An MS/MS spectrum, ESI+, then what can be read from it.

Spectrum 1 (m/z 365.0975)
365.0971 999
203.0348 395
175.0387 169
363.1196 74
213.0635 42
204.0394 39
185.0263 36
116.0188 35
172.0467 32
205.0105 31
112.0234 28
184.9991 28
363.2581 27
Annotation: Not annotated. Retention time: 0.3 min.

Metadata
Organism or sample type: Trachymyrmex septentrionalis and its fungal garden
Acquired on: impact HD
Material: fungus garden
Extract: dichloromethane:methanol 2:1
Latitude and longitude as deposited: 39.71 N, 74.56 W
Title: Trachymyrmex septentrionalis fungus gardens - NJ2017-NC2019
